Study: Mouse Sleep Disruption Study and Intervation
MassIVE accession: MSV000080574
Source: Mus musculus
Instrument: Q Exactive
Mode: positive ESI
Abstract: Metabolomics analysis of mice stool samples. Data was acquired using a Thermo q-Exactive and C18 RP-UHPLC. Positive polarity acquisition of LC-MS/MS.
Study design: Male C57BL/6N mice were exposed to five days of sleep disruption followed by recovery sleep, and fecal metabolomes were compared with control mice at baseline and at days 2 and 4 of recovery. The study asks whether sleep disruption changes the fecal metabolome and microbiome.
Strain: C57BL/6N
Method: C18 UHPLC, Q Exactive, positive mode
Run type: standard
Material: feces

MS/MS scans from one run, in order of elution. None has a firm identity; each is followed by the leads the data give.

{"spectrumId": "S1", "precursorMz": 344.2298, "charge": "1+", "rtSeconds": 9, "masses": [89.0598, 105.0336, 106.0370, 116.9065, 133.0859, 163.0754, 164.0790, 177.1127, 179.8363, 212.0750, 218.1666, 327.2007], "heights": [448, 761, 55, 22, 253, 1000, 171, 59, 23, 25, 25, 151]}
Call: [M+NH4]+ of C14H30O8, probably heptaethylene glycol, OCCOCCOCCOCCOCCOCCOCCO. Likely class: Organooxygen compounds.
Structure candidates for C14H30O8 [M+NH4]+, most likely first: heptaethylene glycol, OCCOCCOCCOCCOCCOCCOCCO, p=0.89; none of these, p=0.11
Annotated peaks: 89.0598 C4H9O2+ (piece *CCOCCO); 105.0336 C7H5O+; 133.0859 C6H13O3+ (piece *CCOCCOCCO); 163.0754 C10H11O2+; 177.1127 C8H17O4+ (piece *CCOCCOCCOCCO); 327.2007 C14H31O8+ loss of NH3

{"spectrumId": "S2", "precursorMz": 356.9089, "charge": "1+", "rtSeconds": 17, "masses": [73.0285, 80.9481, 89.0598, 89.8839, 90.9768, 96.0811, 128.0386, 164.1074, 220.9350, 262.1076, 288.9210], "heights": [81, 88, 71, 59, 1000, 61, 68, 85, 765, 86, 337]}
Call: By mass alone: 96.0811 C6H10N+, 89.0598 C4H9O2+, 73.0285 C3H5O2+.

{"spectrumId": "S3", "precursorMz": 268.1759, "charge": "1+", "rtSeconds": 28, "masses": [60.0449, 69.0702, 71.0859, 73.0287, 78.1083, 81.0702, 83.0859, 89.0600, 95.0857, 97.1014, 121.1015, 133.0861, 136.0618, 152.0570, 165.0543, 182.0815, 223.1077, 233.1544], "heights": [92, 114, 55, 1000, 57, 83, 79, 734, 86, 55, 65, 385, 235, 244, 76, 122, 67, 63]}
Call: Tentative composition C11H26NO6+. A better scan would help confirm this.
Structure candidates for C11H22O6 [M+NH4]+, most likely first: 3-[2-[2-[2-(2-hydroxyethoxy)ethoxy]ethoxy]ethoxy]propanal, O=CCCOCCOCCOCCOCCO, p=0.21; CCOCCOCCOCCOCCOC=O (in silico), p=0.05; 2-[2-[2-[2-(oxiran-2-ylmethoxy)ethoxy]ethoxy]ethoxy]ethanol, OCCOCCOCCOCCOCC1CO1, p=0.03; none of these, p=0.71
Annotated peaks: 69.0702 C5H9+; 71.0859 C5H11+; 73.0287 C3H5O2+; 81.0702 C6H9+; 83.0859 C6H11+; 89.0600 C4H9O2+; 95.0857 C7H11+; 97.1014 C7H13+; 121.1015 C9H13+; 133.0861 C6H13O3+

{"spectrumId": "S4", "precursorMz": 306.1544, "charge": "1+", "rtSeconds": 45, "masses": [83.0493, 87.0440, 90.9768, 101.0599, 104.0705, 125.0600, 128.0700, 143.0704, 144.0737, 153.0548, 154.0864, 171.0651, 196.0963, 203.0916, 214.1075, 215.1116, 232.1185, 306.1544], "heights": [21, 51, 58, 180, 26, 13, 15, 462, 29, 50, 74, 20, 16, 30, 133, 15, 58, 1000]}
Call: Ranked ion formulas (unconfirmed): C13H24NO7+ (84% of fragment height). Assuming C13H24NO7+: peaks explained: 232.1185 C10H18NO5+, 214.1075 C10H16NO4+, 203.0916 C9H15O5+, 171.0651 C8H11O4+, 154.0864 C8H12NO2+, 153.0548 C8H9O3+, 143.0704 C7H11O3+, 101.0599 C5H9O2+, 87.0440 C4H7O2+, 83.0493 C5H7O+.

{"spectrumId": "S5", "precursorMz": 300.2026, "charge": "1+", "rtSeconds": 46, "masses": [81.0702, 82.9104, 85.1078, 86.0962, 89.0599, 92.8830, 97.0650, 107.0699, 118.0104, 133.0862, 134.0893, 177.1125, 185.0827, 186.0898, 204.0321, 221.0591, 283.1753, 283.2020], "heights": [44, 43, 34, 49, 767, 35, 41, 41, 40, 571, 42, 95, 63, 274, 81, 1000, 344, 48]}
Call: Ion formula C12H30NO7+; adduct and structure open. Likely class: Organooxygen compounds.
Annotated peaks: 81.0702 C6H9+; 89.0599 C4H9O2+; 97.0650 C6H9O+; 107.0699 C4H11O3+; 133.0862 C6H13O3+; 283.1753 C12H27O7+ loss of NH3

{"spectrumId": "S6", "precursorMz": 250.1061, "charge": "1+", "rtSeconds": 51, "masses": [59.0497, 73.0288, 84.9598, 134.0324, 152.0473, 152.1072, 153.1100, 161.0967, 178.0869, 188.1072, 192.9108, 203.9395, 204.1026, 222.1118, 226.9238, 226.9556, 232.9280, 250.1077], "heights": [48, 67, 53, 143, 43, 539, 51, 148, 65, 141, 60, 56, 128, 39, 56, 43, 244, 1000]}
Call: By mass alone: 152.1072 C9H14NO+, 73.0288 C3H5O2+, 59.0497 C3H7O+.

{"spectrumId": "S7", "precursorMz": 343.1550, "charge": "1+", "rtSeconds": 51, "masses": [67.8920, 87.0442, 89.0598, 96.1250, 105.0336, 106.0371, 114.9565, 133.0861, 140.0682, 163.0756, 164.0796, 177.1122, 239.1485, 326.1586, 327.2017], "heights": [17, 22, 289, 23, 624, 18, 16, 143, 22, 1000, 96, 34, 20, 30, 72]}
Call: Tentatively Di(propylene glycol) dibenzoate, CC(COCC(C)OC(=O)c1ccccc1)OC(=O)c1ccccc1 (C20H22O5, [M+H]+). Likely class: Benzene and substituted derivatives.
Structure candidates for C20H22O5 [M+H]+, most likely first: Di(propylene glycol) dibenzoate, CC(COCC(C)OC(=O)c1ccccc1)OC(=O)c1ccccc1, p=0.59; 2-(2-benzoyloxypropoxy)propyl benzoate, CC(COC(=O)c1ccccc1)OCC(C)OC(=O)c1ccccc1, p=0.11; 3-(3-benzoyloxypropoxy)propyl benzoate, O=C(OCCCOCCCOC(=O)c1ccccc1)c1ccccc1, p=0.10; 2-(1-benzoyloxypropan-2-yloxy)propyl benzoate, CC(COC(=O)c1ccccc1)OC(C)COC(=O)c1ccccc1, p=0.09; none of these, p=0.11
Annotated peaks: 105.0336 C7H5O+; 163.0756 C10H11O2+

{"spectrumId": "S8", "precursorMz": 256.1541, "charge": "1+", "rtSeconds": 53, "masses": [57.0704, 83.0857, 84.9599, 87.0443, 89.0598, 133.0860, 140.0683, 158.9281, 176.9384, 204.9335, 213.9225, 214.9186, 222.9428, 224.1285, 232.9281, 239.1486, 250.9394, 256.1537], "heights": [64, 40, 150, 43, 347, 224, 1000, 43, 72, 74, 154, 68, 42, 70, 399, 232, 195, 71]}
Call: Tentative composition C13H22NO4+. This spectrum alone may not be enough to confirm it. Much of the strong signal is not assigned to this ion.

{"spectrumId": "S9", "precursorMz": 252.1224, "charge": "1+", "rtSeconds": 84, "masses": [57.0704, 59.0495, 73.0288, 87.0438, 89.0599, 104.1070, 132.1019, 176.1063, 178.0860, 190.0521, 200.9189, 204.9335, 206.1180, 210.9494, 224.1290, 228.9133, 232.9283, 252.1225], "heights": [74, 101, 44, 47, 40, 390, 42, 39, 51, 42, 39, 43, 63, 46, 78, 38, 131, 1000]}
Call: Likely formula C13H17NO4 ([M+H]+, ion C13H18NO4+).
Annotated peaks: 57.0704 C4H9+; 59.0495 C3H7O+; 73.0288 C3H5O2+; 87.0438 C4H7O2+; 89.0599 C4H9O2+; 104.1070 C5H14NO+; 132.1019 C6H14NO2+; 176.1063 C11H14NO+ loss of C2H4O3; 178.0860 C10H12NO2+ loss of C3H6O2; 206.1180 C12H16NO2+ loss of CH2O2; 224.1290 C12H18NO3+ loss of CO; 252.1225 C13H18NO4+ precursor

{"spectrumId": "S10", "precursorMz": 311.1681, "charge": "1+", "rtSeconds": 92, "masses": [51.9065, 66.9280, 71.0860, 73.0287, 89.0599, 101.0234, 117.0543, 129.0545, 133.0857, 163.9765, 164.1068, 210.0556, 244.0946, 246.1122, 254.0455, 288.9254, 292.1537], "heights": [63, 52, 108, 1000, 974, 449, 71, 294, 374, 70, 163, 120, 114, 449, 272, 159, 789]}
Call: Tentative composition C13H27O8+.
Annotated peaks: 71.0860 C5H11+; 73.0287 C3H5O2+; 89.0599 C4H9O2+; 101.0234 C4H5O3+; 117.0543 C5H9O3+; 129.0545 C6H9O3+; 133.0857 C6H13O3+

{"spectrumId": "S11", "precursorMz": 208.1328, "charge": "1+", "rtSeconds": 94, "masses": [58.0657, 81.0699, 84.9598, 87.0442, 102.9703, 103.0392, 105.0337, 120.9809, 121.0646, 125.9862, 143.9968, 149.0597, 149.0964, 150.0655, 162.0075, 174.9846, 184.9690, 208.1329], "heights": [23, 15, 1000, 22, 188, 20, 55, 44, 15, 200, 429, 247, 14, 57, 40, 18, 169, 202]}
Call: Tentative composition C12H18NO2+. Much of the strong signal is not assigned to this ion.

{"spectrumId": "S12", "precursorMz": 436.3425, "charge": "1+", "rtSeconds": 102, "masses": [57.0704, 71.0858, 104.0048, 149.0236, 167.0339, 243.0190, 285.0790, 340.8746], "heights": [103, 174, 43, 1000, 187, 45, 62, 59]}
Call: Likely formula C26H42O4 ([M+NH4]+, ion C26H46NO4+). Likely class: Benzene and substituted derivatives.
Structure candidates for C26H42O4 [M+NH4]+, most likely first: Dinonyl phthalate, CCCCCCCCCOC(=O)c1ccccc1C(=O)OCCCCCCCCC, p=0.11; Octyl decyl phthalate, CCCCCCCCCCOC(=O)c1ccccc1C(=O)OCCCCCCCC, p=0.05; 1-O-heptyl 2-O-undecyl benzene-1,2-dicarboxylate, CCCCCCCCCCCOC(=O)c1ccccc1C(=O)OCCCCCCC, p=0.04; bis(2-ethylheptyl) benzene-1,2-dicarboxylate, CCCCCC(CC)COC(=O)c1ccccc1C(=O)OCC(CC)CCCCC, p=0.03; none of these, p=0.77
Annotated peaks: 57.0704 C4H9+; 71.0858 C5H11+; 149.0236 C8H5O3+; 167.0339 C8H7O4+

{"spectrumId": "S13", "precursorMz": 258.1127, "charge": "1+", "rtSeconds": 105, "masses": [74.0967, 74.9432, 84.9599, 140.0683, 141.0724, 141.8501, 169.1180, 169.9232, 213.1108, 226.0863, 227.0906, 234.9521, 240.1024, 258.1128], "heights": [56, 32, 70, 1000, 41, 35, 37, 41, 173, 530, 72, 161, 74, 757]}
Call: Tentative composition C15H16NO3+. This ion alone may not settle the call. Much of the strong signal is not assigned to this ion.

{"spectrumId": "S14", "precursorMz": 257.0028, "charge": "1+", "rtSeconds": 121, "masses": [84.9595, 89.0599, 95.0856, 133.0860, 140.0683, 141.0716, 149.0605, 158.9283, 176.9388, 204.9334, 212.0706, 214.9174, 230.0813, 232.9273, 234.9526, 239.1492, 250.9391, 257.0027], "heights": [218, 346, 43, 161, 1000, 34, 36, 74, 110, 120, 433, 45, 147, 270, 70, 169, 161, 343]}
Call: Unknown.

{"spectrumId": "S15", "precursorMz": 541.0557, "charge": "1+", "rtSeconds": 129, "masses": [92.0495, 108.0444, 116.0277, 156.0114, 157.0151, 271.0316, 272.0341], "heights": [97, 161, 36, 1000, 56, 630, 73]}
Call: Possibly a dimer of the ion at 271.0316. By mass alone: 108.0444 C6H6NO+, 92.0495 C6H6N+.

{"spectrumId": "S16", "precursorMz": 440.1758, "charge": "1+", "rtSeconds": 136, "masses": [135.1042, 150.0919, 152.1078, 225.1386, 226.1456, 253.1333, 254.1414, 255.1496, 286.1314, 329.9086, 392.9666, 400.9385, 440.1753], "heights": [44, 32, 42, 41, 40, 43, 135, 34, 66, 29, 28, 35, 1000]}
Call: By mass alone: 152.1078 C9H14NO+, 150.0919 C9H12NO+.

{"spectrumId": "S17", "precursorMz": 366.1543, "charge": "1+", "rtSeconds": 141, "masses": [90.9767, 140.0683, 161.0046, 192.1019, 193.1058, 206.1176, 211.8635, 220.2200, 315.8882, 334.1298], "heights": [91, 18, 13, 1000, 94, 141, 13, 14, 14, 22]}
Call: Tentative composition C18H24NO7+. This ion alone may not settle the call.
Annotated peaks: 192.1019 C11H14NO2+; 206.1176 C12H16NO2+

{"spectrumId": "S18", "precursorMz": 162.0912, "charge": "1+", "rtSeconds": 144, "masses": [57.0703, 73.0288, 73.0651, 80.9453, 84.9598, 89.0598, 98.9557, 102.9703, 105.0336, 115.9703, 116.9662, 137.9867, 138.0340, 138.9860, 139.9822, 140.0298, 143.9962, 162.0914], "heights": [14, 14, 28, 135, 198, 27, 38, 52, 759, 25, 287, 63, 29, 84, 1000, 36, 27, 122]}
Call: Ion formula C10H12NO+; adduct and structure open. Much of the strong signal is not assigned to this ion.

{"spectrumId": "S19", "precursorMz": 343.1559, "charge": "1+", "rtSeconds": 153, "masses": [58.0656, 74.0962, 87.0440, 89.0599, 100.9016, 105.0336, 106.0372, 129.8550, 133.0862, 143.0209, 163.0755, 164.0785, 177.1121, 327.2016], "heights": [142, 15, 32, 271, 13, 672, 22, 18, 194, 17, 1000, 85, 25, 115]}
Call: Tentatively Di(propylene glycol) dibenzoate, CC(COCC(C)OC(=O)c1ccccc1)OC(=O)c1ccccc1 (C20H22O5, [M+H]+). Likely class: Benzene and substituted derivatives.
Structure candidates for C20H22O5 [M+H]+, most likely first: Di(propylene glycol) dibenzoate, CC(COCC(C)OC(=O)c1ccccc1)OC(=O)c1ccccc1, p=0.58; 2-(2-benzoyloxypropoxy)propyl benzoate, CC(COC(=O)c1ccccc1)OCC(C)OC(=O)c1ccccc1, p=0.11; 3-(3-benzoyloxypropoxy)propyl benzoate, O=C(OCCCOCCCOC(=O)c1ccccc1)c1ccccc1, p=0.10; 2-(1-benzoyloxypropan-2-yloxy)propyl benzoate, CC(COC(=O)c1ccccc1)OC(C)COC(=O)c1ccccc1, p=0.09; none of these, p=0.12
Annotated peaks: 105.0336 C7H5O+; 163.0755 C10H11O2+

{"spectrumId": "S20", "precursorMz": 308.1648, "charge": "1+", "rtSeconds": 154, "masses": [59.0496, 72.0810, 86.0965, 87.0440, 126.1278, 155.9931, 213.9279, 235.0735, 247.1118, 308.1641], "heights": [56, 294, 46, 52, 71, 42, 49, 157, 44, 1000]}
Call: Ion formula C20H22NO2+; adduct and structure open. A better scan would help confirm this.
Annotated peaks: 59.0496 C3H7O+; 72.0810 C4H10N+; 86.0965 C5H12N+; 87.0440 C4H7O2+; 126.1278 C8H16N+; 247.1118 C18H15O+ loss of C2H7NO; 308.1641 C20H22NO2+ precursor

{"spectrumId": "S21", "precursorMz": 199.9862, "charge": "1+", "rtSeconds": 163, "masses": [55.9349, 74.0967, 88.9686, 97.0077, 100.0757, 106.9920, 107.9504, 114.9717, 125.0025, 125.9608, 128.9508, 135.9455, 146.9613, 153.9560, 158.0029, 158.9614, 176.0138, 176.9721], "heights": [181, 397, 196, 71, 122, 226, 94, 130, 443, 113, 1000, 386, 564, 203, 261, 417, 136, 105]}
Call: Likely inorganic or metal-containing ion.

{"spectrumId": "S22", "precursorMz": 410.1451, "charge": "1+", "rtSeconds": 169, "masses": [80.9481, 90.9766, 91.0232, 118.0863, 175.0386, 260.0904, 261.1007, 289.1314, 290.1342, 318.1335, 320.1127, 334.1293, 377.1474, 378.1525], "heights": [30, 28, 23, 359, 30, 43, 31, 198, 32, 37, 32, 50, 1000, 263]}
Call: Ranked ion formulas (unconfirmed): C19H24NO9+ (73% of fragment height). By mass alone: 118.0863 C5H12NO2+.

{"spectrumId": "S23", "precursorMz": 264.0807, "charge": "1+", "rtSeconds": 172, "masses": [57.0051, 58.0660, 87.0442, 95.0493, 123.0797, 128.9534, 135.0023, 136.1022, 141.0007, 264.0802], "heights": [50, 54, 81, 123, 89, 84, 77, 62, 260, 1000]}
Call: Tentatively N-(4,6-dimethylpyrimidin-2-yl)benzenesulfonamide, Cc1cc(C)nc(NS(=O)(=O)c2ccccc2)n1 (C12H13N3O2S, [M+H]+). Likely class: Benzene and substituted derivatives.
Structure candidates for C12H13N3O2S [M+H]+, most likely first: N-(4,6-dimethylpyrimidin-2-yl)benzenesulfonamide, Cc1cc(C)nc(NS(=O)(=O)c2ccccc2)n1, p=0.69; none of these, p=0.31
Annotated peaks: 58.0660 C3H8N+; 87.0442 C4H7O2+; 95.0493 C6H7O+; 123.0797 C8H11O+; 141.0007 C6H5O2S+; 264.0802 C12H14N3O2S+ precursor

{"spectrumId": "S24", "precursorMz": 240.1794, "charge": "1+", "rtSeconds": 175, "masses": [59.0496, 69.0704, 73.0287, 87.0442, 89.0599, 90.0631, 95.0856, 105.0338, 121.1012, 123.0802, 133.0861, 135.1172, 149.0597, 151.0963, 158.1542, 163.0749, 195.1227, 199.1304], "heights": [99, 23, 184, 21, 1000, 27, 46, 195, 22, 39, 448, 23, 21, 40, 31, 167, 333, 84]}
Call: Tentatively 3,6,9,12-Tetraoxatetradecan-1-ol, CCOCCOCCOCCOCCO or a related isomer (C10H22O5, [M+NH4]+). Likely class: Organooxygen compounds.
Structure candidates for C10H22O5 [M+NH4]+, most likely first: 3,6,9,12-Tetraoxatetradecan-1-ol, CCOCCOCCOCCOCCO, p=0.43; none of these, p=0.57
Annotated peaks: 59.0496 C3H7O+; 73.0287 C3H5O2+; 89.0599 C4H9O2+; 95.0856 C7H11+; 151.0963 C6H15O4+ loss of C4H11NO; 195.1227 C8H19O5+ loss of C2H7N

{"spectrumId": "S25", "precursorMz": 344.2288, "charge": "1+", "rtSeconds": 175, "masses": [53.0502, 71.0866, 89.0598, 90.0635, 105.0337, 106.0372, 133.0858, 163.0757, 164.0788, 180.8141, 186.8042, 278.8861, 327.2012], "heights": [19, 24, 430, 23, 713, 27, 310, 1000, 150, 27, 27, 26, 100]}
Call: [M+NH4]+ of C14H30O8, probably heptaethylene glycol, OCCOCCOCCOCCOCCOCCOCCO. Likely class: Organooxygen compounds.
Structure candidates for C14H30O8 [M+NH4]+, most likely first: heptaethylene glycol, OCCOCCOCCOCCOCCOCCOCCO, p=0.88; none of these, p=0.12
Annotated peaks: 89.0598 C4H9O2+ (piece *CCOCCO); 105.0337 C7H5O+; 133.0858 C6H13O3+ (piece *CCOCCOCCO); 163.0757 C10H11O2+; 327.2012 C14H31O8+ loss of NH3
